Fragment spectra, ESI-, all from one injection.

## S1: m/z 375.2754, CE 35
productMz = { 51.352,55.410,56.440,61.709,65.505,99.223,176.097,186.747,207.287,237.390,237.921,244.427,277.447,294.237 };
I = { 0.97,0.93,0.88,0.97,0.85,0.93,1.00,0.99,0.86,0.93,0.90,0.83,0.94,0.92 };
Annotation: Best ion formula, uncertain: C20H39O6-. Much of the strong signal is not assigned to this ion. tR 11.8 min.

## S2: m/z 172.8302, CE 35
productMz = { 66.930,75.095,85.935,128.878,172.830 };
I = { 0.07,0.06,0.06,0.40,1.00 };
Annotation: Reads as inorganic or metal-containing ion. tR 11.9 min.

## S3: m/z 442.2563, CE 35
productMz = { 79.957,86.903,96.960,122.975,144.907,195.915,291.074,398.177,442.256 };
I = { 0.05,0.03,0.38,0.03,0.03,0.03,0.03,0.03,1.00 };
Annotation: [M-H]- of C20H42O8S; a weak lead is CCCCCCCCCCCCOCCOCCOCCOCCOS(=O)(=O)O or something close to it. What was isolated is the M+1 isotope of that ion. tR 10.9 min.

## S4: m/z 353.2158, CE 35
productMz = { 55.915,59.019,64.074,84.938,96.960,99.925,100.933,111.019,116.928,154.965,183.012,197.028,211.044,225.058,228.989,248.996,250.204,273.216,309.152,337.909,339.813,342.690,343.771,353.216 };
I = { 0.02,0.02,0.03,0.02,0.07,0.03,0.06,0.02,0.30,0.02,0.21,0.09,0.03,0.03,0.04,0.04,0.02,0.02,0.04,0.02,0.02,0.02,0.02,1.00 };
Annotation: Ion C20H33O3S-, likely [M-H]- of C20H34O3S; structure open. tR 11.6 min.

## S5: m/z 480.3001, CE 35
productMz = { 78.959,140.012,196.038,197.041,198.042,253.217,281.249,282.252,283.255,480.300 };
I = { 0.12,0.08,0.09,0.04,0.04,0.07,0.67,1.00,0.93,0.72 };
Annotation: Composition C23H45NO7P-; not identified further. What was isolated is the M+2 isotope of that ion. tR 11.3 min.

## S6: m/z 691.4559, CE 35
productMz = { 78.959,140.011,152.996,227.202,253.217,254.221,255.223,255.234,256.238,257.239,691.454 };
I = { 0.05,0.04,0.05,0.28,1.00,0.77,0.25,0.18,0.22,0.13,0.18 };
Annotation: Composition C36H68O10P-; not identified further. The spectrum may be mixed. tR 11.8 min.

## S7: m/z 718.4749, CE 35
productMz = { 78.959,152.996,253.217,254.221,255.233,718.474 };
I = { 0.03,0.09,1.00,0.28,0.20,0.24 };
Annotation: Best ion formula, uncertain: C38H70O10P-. tR 11.3 min.

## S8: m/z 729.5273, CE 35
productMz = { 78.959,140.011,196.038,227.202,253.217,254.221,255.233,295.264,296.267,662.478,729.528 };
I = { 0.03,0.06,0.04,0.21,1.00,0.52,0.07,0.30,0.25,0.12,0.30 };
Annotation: Best ion formula, uncertain: C40H75NO8P-. tR 11.2 min.

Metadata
Sample origin: Vibrio cholerae
Instrument: Thermo Fusion Orbitrap
Strain: N16961 background
Method: rp neg
Material: bacterial cells
Data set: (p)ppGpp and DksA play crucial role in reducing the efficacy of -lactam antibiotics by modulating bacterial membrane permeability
